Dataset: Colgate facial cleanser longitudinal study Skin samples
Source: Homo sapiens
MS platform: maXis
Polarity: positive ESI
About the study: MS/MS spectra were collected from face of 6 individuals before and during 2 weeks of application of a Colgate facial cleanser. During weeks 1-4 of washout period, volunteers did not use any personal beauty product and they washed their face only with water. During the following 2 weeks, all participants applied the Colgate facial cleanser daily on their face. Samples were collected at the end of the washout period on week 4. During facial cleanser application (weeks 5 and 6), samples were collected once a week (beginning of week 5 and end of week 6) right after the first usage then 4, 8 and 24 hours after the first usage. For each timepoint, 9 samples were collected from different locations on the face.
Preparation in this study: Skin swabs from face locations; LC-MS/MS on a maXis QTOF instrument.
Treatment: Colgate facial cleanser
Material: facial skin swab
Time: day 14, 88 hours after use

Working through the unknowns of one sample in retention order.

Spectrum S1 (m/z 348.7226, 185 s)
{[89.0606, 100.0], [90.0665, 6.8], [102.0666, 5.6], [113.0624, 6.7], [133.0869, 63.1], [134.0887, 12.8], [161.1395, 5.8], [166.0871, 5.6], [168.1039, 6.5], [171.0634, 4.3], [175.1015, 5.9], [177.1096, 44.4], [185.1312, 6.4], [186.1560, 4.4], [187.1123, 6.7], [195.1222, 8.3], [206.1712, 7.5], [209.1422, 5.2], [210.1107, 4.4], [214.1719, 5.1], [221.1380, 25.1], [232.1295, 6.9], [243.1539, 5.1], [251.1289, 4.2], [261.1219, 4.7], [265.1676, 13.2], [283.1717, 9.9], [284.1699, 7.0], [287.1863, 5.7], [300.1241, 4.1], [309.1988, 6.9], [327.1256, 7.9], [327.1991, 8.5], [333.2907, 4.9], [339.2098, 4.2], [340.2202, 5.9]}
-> Fragments with one fitting formula: 89.0606 C4H9O2+. Often a marker: 89.0606 (polyethylene glycol unit); isomers are possible. No confident formula. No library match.

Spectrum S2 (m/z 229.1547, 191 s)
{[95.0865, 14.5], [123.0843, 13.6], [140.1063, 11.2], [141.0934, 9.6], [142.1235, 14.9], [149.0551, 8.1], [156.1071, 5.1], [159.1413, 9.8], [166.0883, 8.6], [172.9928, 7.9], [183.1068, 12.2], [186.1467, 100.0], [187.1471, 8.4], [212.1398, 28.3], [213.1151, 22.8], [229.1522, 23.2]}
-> Fragments with one fitting formula: 142.1235 C8H16NO+, 95.0865 C7H11+. No confident formula. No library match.

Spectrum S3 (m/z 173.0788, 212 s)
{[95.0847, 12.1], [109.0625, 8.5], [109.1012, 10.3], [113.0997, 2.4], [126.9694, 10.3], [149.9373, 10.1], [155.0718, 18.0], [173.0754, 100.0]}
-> Mass differences fit CH2O2 + H2O to 109.0625. No confident formula. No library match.

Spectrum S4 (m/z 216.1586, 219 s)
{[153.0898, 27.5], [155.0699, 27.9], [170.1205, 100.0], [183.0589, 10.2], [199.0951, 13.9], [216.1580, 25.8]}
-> Composition C11H22NO3+; not identified further. Some main peaks are unassigned, so the spectrum may be mixed.

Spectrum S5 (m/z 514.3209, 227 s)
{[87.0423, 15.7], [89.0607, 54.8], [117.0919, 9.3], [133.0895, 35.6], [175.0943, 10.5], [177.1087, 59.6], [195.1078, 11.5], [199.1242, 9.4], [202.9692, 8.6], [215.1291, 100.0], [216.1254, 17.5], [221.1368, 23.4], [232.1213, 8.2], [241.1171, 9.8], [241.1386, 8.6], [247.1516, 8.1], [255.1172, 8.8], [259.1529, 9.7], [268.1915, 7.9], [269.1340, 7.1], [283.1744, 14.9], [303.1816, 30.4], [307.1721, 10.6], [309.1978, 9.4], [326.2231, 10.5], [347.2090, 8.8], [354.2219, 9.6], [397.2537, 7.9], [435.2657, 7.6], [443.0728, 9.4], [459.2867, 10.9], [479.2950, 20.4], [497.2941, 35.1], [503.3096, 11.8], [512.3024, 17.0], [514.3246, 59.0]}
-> Composition C23H48NO11+; not identified further. A better scan would help confirm this. Confidence 0.93.
Fragment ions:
  89.0607: C4H9O2+
  117.0919: C6H13O2+
  215.1291: C11H19O4+
  221.1368: C10H21O5+
  247.1516: C12H23O5+
  255.1172: C20H15+
  259.1529: C13H23O5+
  268.1915: C15H26NO3+
  269.1340: C21H17+
  283.1744: C12H27O7+
  307.1721: C14H27O7+
  497.2941: C23H45O11+ loss of NH3
  514.3246: precursor

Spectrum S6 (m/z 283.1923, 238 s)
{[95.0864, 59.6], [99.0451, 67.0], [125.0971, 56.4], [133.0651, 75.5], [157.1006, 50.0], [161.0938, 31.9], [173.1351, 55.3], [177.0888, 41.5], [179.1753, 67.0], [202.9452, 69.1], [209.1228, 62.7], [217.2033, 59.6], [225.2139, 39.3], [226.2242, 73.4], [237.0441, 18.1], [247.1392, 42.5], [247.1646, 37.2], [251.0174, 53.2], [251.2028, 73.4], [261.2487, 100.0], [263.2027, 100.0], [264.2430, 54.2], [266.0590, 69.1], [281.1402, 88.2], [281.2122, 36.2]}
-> Fragments with one fitting formula: 125.0971 C8H13O+, 99.0451 C5H7O2+, 95.0864 C7H11+. No confident formula. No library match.

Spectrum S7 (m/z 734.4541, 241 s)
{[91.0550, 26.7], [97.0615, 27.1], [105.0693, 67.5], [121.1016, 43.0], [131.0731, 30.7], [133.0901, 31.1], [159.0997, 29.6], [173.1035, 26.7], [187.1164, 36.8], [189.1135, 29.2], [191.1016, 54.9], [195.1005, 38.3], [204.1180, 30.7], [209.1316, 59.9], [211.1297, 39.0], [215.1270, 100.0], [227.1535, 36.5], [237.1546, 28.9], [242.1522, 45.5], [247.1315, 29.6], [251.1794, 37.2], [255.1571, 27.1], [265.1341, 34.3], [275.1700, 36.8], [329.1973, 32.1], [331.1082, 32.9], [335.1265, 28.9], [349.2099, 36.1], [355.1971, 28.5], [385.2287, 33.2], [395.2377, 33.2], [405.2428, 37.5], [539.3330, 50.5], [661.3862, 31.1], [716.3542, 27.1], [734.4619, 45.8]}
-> Fragments with one fitting formula: 121.1016 C9H13+, 91.0550 C7H7+. Often a marker: 91.0550 (benzyl or tropylium); isomers are possible. No confident formula. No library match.

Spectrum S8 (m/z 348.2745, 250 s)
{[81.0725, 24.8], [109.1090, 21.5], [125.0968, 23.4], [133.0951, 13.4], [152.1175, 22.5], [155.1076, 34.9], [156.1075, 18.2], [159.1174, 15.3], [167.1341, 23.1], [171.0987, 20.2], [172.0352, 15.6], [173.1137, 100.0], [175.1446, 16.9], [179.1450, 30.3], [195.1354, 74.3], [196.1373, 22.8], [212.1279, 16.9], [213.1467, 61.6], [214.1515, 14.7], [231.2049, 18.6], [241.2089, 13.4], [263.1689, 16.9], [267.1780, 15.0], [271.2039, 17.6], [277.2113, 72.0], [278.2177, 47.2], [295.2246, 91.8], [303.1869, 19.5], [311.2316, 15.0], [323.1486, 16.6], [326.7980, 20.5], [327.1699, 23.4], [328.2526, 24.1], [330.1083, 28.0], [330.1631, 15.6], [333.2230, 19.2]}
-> C18H38NO5+; most likely C18H34O5 as [M+NH4]+. No structure assigned. Some main peaks are unassigned, so the spectrum may be mixed.

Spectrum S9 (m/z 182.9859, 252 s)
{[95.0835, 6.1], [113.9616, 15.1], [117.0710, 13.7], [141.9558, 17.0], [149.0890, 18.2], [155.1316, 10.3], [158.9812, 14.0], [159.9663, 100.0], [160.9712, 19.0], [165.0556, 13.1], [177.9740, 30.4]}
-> Likely inorganic or metal-containing ion. Confidence 0.80.

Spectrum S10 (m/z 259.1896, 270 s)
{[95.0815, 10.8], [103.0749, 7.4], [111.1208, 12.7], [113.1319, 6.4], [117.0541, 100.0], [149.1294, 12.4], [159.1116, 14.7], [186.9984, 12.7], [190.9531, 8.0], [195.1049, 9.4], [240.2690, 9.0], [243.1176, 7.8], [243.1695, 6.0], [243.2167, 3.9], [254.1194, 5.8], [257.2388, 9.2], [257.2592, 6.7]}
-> Fragments with one fitting formula: 117.0541 C5H9O3+, 113.1319 C8H17+. No confident formula. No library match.

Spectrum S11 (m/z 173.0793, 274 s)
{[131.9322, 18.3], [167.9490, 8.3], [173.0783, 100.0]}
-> Tentative composition C6H14NaO4+. A better scan would help confirm this.

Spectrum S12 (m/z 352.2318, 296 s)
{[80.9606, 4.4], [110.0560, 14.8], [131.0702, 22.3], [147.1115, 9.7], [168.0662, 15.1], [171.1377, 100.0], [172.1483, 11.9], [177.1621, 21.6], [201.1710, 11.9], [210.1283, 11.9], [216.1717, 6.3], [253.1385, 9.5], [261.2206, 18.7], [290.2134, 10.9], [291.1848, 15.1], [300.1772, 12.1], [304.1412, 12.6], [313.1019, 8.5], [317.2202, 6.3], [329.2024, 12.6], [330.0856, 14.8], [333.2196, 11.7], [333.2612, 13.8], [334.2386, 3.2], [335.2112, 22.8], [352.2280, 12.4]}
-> Fragments with one fitting formula: 147.1115 C6H15N2O2+. Candidate ion formulas, none certain: C16H34NO7+ (score 0.14, explains 33%). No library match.

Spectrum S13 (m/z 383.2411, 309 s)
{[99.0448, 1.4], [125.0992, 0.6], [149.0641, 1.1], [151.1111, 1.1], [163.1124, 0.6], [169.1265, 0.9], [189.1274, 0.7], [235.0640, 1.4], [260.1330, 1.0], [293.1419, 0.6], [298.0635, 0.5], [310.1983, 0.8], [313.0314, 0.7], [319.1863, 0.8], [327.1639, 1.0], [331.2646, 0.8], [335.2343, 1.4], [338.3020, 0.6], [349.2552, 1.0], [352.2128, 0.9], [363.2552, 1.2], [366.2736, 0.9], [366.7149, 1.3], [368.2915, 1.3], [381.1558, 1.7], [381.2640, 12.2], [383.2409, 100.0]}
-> Fragments with one fitting formula: 163.1124 C11H15O+, 99.0448 C5H7O2+. No confident formula. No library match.

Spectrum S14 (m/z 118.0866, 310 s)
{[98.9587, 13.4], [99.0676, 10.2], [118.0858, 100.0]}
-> Tentative composition C5H12NO2+. A better scan would help confirm this.

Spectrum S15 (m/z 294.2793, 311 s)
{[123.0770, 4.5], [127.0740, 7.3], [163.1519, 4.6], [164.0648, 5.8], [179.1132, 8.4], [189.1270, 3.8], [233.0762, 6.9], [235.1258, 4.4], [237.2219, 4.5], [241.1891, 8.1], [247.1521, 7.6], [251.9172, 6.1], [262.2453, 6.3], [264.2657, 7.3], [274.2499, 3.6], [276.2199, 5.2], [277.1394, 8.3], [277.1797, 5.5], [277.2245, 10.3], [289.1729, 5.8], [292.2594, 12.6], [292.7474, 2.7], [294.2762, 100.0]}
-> Tentative composition C19H36NO+. A better scan would help confirm this.

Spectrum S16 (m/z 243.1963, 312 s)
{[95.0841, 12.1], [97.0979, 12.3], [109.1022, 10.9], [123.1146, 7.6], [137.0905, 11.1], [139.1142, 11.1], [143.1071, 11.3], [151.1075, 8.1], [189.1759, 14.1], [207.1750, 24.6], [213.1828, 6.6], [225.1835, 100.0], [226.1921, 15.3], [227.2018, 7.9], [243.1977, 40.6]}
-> C14H27O3+; most likely C14H26O3 as [M+H]+. No structure assigned. Confidence 0.72.
Candidates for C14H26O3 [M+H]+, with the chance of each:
  6-Ketomyristic acid, CCCCCCCCC(=O)CCCCC(=O)O, p=8%
  3-oxotetradecanoic acid, CCCCCCCCCCCC(=O)CC(=O)O, p=5%
  4-keto myristic acid, CCCCCCCCCCC(=O)CCC(=O)O, p=4%
  other, p=83%
Fragment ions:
  95.0841: C7H11+ loss of C7H16O3
  109.1022: C8H13+ loss of C6H14O3
  143.1071: C8H15O2+ loss of C6H12O
  207.1750: C14H23O+ loss of 2 H2O
  225.1835: C14H25O2+ loss of H2O
  243.1977: precursor
